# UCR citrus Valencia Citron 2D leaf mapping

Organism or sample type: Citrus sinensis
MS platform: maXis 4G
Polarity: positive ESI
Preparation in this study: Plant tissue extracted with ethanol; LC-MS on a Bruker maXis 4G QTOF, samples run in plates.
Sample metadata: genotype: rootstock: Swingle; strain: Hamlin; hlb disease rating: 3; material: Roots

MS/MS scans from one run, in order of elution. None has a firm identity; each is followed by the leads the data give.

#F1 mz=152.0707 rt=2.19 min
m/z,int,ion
95.0830,4,
116.0472,4,
117.0508,6,
128.0184,8,
128.9824,3,
129.0214,7,
134.0610,100,C8H8NO+ loss of H2O
135.0625,8,
135.9650,4,
147.0355,9,
152.0704,59,C8H10NO2+ (precursor)
Result: C8H10NO2+; most likely C8H9NO2 as [M+H]+. No structure assigned. A better scan would help confirm this. (p = 0.79)

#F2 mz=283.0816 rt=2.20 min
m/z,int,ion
81.0344,5,C5H5O+
85.0280,4,
99.0418,6,
119.0801,4,
121.0287,100,C7H5O2+ loss of C6H10O5
122.0336,5,
127.0423,6,
139.0391,12,C7H7O3+ loss of C6H8O4
145.0482,8,
189.0075,3,
222.0466,3,
222.0716,3,
231.0435,3,
261.0691,3,
265.0698,24,
265.1519,3,
266.0651,3,
283.0806,16,C13H15O7+ (precursor)
Result: Best ion formula, uncertain: C13H15O7+. A better scan would help confirm this. (p = 0.75)

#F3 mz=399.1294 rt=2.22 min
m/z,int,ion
85.0278,37,C4H5O2+
134.0635,9,
135.0853,10,
145.0510,23,
159.1195,10,
177.0553,45,C10H9O3+
178.0540,8,
179.0377,15,
195.0615,10,
203.0739,15,
219.0645,33,
237.0766,100,C12H13O5+ loss of C6H10O5
238.0779,22,
295.1235,10,
349.1470,8,
362.1389,9,
381.1193,36,C18H21O9+ loss of H2O
397.1324,10,
Result: C18H23O10+; most likely C18H22O10 as [M+H]+. No structure assigned. (p = 0.77)

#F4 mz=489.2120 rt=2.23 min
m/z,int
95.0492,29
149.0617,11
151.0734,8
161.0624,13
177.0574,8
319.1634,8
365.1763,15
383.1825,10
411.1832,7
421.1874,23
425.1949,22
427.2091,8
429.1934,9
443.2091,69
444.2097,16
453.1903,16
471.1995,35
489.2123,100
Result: Best ion formula, uncertain: C26H33O9+. A better scan would help confirm this.

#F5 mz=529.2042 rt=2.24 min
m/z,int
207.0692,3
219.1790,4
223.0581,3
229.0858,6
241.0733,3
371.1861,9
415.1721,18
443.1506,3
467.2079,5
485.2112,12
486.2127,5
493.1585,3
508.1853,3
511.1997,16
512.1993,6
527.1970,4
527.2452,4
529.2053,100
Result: Best ion formula, uncertain: C26H34NaO10+. A better scan would help confirm this.

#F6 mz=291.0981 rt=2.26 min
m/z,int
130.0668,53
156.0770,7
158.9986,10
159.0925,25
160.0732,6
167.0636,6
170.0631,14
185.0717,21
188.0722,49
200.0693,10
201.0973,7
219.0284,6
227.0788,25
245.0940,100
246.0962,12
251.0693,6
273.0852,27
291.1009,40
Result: Composition C14H15N2O5+; not identified further. A better scan would help confirm this.

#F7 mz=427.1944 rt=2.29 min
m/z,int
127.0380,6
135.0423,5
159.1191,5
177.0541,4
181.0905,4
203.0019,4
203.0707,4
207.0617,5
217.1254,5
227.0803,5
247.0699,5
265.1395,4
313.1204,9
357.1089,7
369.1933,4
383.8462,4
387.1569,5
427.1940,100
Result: Best ion formula, uncertain: C19H32NaO9+. Another ion of the same compound would help confirm this.

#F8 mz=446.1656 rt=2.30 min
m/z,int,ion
115.0377,12,
121.0652,16,C8H9O+
133.0496,25,C5H9O4+
134.0612,64,C8H8NO+
135.0629,18,
152.0706,100,C8H10NO2+
163.0398,16,C9H7O3+
183.0626,15,
199.1592,13,
207.0577,12,
207.1094,12,
245.1202,11,C18H15N+•
247.1409,13,
264.1301,16,
284.1077,14,
285.1167,18,
299.1206,16,
443.1608,16,
Result: C19H28NO11+; most likely C19H27NO11 as [M+H]+. No structure assigned. A better scan would help confirm this. (p = 0.77).
Candidates for C19H27NO11 [M+H]+, with the chance of each: Lucuminamide, NC(=O)C(OC1OC(COC2OCC(O)C(O)C2O)C(O)C(O)C1O)c1ccccc1 (16%) | other (84%)

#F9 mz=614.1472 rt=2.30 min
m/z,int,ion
130.0509,28,C5H8NO3+
175.0381,33,C8H5N3O2+•
177.0316,59,
189.0558,16,C11H9O3+
205.0511,70,
207.0659,22,C11H11O4+
211.0231,22,
231.0493,11,
257.0755,11,
265.0337,12,C4H13N2O9S+
273.0636,11,
285.1317,11,C18H21OS+
289.0585,11,
306.0742,11,C14H16N3OS2+
340.0645,40,
410.1068,83,
411.1096,16,
614.1509,100,C25H32N3O11S2+ (precursor)
Result: Best ion formula, uncertain: C25H32N3O11S2+. (p = 0.68)

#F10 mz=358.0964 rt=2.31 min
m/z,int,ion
149.0231,3,
177.0554,100,C10H9O3+ loss of C5H11NO4S
177.0911,2,
177.1399,2,
178.0590,8,
179.0347,2,
195.0655,2,
219.0645,19,
229.0893,3,
237.0754,36,C12H13O5+ loss of C3H7NO2S
238.0786,3,
358.1004,3,
Result: Best ion formula, uncertain: C15H20NO7S+. (p = 0.85)

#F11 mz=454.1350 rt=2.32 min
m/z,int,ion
191.0586,21,C10H9NO3+•
206.0821,100,C11H12NO3+
207.0833,13,
209.0840,2,
454.1330,3,C20H24NO11+ (precursor)
Result: Best ion formula, uncertain: C20H24NO11+. (p = 0.81)

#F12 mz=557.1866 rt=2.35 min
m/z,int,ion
131.0497,10,C9H7O+
145.0312,10,
159.0823,9,
175.0392,35,C10H7O3+
205.0526,10,
206.0621,9,
207.0635,19,
213.0929,20,
227.0768,9,C7H15O8+
229.0853,11,
245.0817,100,C14H13O4+
263.0849,13,
337.0755,9,
337.1090,30,
338.1148,17,
407.1357,82,C20H23O9+ loss of C5H10O5
408.1428,24,C20H24O9+•
555.6365,13,
Result: C25H33O14+; most likely C25H32O14 as [M+H]+. No structure assigned. A better scan would help confirm this. (p = 0.84).
Candidates for C25H32O14 [M+H]+, with the chance of each: CC1(C)Oc2ccc3ccc(=O)oc3c2C(OC2OCC(O)C(O)C2O)C1OC1OC(CO)C(O)C(O)C1O (in silico) (7%) | CC1(C)Oc2ccc3ccc(=O)oc3c2C(O)C1OC1OC(COC2OCC(O)(CO)C2O)C(O)C(O)C1O (6%) | CC(C)(OC1OC(COC2OCC(O)(CO)C2O)C(O)C(O)C1O)C1Oc2ccc3ccc(=O)oc3c2C1O (4%) | other (83%)

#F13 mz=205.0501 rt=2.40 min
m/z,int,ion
82.0358,3,
91.0531,6,
105.0699,4,C8H9+ loss of C3O4
119.0486,7,C8H7O+ loss of C3H2O3
121.0645,4,C8H9O+ loss of C3O3
134.0334,6,
147.0446,11,C9H7O2+ loss of C2H2O2
149.0273,3,
152.0421,3,
161.0235,6,C9H5O3+ loss of C2H4O
162.0304,25,C9H6O3+•
175.0394,43,C10H7O3+ loss of CH2O
178.0581,4,
186.0539,4,
191.0604,4,
193.0600,4,
195.0493,3,
205.0493,100,C11H9O4+ (precursor)
Result: Composition C11H9O4+; not identified further. A better scan would help confirm this. (p = 0.91)

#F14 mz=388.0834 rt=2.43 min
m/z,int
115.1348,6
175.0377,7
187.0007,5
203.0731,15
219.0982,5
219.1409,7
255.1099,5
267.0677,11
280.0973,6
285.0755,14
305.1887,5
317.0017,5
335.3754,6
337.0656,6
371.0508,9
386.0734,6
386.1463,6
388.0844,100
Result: Best ion formula, uncertain: C17H19NNaO6S+. Another ion of the same compound would help confirm this.

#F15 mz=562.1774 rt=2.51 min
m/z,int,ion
85.0276,18,C4H5O2+
87.0096,19,
105.0185,13,C3H5O4+
127.0403,32,
134.0599,49,C8H8NO+
145.0458,14,
152.0701,100,C8H10NO2+
159.0267,11,
181.0847,10,
205.0834,11,
207.0649,14,C11H11O4+
231.0524,14,C12H9NO4+•
240.1014,31,C15H14NO2+
249.0655,22,
519.0296,13,
559.1948,13,
560.1739,16,
562.1830,35,C23H32NO15+ (precursor)
Result: Best ion formula, uncertain: C23H32NO15+. (p = 0.80)

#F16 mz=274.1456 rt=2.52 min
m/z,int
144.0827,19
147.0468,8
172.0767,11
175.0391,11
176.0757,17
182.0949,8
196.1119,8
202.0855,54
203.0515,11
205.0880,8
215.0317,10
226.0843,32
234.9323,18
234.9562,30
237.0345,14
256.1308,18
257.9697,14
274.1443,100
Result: Best ion formula, uncertain: C16H20NO3+. A better scan would help confirm this.

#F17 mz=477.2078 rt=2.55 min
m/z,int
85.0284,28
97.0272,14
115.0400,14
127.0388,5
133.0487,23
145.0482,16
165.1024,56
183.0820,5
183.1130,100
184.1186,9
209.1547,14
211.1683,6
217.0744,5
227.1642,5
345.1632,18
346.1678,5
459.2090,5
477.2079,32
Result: Fragments with one fitting formula: 165.1024 C9H13N2O+, 127.0388 C6H7O3+, 85.0284 C4H5O2+.

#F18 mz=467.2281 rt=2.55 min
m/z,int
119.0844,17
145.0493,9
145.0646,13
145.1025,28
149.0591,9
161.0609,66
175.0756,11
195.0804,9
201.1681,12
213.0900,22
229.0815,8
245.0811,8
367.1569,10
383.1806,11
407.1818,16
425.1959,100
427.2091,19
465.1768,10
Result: Fragments with one fitting formula: 145.0646 C10H9O+.

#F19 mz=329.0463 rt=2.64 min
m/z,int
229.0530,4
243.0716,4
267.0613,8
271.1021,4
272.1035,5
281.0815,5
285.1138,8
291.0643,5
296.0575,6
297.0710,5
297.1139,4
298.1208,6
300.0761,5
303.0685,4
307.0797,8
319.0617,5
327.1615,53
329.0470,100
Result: Composition C15H14NaO5S+; not identified further. Another ion of the same compound would help confirm this.

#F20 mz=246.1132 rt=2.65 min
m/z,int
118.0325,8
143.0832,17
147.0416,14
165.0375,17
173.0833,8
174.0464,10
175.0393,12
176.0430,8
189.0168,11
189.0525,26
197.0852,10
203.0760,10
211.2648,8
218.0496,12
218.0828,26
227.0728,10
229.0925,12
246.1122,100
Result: Best ion formula, uncertain: C14H16NO3+.

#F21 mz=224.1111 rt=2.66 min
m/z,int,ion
85.0281,4,
91.0530,5,
93.0716,7,
105.0345,6,C7H5O+ loss of C5H13NS
121.0664,80,
122.0646,7,C4H12NOS+ loss of C8H6
132.0380,4,
134.0603,100,C8H8NO+ loss of C4H10S
135.0694,5,
152.1070,11,C9H14NO+ loss of C3H4S
170.9999,5,
179.1400,6,
184.0759,6,
199.9943,8,
207.9823,5,
219.0137,4,
221.0627,5,
224.1147,40,
Result: C12H18NOS+; most likely C12H17NOS as [M+H]+. No structure assigned. A better scan would help confirm this. (p = 0.78)

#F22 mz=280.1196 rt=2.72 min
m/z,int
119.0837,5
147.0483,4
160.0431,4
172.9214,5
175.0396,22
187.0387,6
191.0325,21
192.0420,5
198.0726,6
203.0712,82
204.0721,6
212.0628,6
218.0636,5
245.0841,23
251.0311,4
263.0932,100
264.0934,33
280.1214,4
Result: Best ion formula, uncertain: C14H18NO5+. Another ion of the same compound would help confirm this.

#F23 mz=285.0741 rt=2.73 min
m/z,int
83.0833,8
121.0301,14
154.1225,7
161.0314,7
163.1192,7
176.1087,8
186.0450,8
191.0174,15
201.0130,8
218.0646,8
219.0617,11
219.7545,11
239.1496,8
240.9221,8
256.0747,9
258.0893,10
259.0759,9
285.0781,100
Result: No confident match or formula.

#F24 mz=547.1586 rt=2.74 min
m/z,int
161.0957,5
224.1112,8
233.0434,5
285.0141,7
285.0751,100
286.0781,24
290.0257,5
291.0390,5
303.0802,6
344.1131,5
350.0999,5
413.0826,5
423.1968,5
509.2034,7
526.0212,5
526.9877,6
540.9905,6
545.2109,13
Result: Best ion formula, uncertain: C28H28NaO10+.

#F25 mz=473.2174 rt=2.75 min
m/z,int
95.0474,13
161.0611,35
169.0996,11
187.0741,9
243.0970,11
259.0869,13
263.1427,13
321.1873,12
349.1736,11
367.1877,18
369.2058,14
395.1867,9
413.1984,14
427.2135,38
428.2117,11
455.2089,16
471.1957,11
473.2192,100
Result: Best ion formula, uncertain: C26H33O8+. A better scan would help confirm this.
